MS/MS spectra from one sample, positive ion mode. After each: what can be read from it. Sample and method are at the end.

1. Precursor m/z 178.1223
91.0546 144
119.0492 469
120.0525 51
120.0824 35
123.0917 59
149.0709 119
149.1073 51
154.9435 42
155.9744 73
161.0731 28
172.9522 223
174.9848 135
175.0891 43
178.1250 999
Losses from the precursor: C3H9N to 119.0492. By mass alone: 123.0917 C7H11N2+, 120.0824 C8H10N+, 91.0546 C7H7+. Commonly read as 91.0546 (benzyl or tropylium), though other structures fit. No formula scored well. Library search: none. RT = 75 s

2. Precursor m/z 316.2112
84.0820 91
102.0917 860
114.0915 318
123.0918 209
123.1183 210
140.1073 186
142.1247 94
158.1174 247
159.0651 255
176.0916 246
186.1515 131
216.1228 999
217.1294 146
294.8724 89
By mass alone: 123.1183 C9H15+, 123.0918 C7H11N2+, 84.0820 C5H10N+. Formula candidates: C16H30NO5+ (score 0.19, explains 76%). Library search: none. RT = 73 s

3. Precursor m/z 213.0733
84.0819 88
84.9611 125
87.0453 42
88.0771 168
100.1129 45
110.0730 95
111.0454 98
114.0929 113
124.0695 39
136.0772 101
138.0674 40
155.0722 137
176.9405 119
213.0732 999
By mass alone: 87.0453 C4H7O2+. No formula scored well. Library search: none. RT = 73 s

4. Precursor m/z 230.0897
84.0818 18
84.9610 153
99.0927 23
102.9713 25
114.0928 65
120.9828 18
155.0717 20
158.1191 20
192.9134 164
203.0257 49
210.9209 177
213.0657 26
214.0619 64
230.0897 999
Tentative composition C10H13N3NaO2+. This ion alone may not settle the call. RT = 75 s

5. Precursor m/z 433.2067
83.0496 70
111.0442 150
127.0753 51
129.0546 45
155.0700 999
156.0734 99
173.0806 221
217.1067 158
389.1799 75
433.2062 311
[M+H]+ of C20H32O10; best candidate, uncertain: 1,4,7,14,17,20-hexaoxacyclohexacosane-8,13,21,26-tetrone, O=C1CCCCC(=O)OCCOCCOC(=O)CCCCC(=O)OCCOCCO1. Estimated probability 0.67. RT = 73 s.
Structure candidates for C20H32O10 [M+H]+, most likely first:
- 1,4,7,14,17,20-hexaoxacyclohexacosane-8,13,21,26-tetrone, O=C1CCCCC(=O)OCCOCCOC(=O)CCCCC(=O)OCCOCCO1 (0.67)
- none of these (0.33)

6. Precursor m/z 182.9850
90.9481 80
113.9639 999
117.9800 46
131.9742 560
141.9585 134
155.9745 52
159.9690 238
Reads as inorganic or metal-containing ion. Estimated probability 0.80. RT = 74 s

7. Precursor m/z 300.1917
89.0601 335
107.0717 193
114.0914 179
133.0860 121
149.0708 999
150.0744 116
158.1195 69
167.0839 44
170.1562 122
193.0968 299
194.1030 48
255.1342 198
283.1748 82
Losses from the precursor: C2H7N to 255.1342. Likely formula C14H22N2O4 ([M+NH4]+, ion C14H26N3O4+). Estimated probability 0.72. RT = 74 s

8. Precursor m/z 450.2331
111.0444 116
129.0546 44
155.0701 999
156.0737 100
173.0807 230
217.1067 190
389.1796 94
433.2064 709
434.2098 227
Losses from the precursor: NH3 to 433.2064. Likely 1,4,7,14,17,20-hexaoxacyclohexacosane-8,13,21,26-tetrone, O=C1CCCCC(=O)OCCOCCOC(=O)CCCCC(=O)OCCOCCO1 (C20H32O10, [M+NH4]+). Estimated probability 0.74. RT = 75 s.
Structure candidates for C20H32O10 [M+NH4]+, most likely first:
- 1,4,7,14,17,20-hexaoxacyclohexacosane-8,13,21,26-tetrone, O=C1CCCCC(=O)OCCOCCOC(=O)CCCCC(=O)OCCOCCO1 (0.74)
- none of these (0.26)

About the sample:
Organism: Homo sapiens
MS platform: Q Exactive
Preparation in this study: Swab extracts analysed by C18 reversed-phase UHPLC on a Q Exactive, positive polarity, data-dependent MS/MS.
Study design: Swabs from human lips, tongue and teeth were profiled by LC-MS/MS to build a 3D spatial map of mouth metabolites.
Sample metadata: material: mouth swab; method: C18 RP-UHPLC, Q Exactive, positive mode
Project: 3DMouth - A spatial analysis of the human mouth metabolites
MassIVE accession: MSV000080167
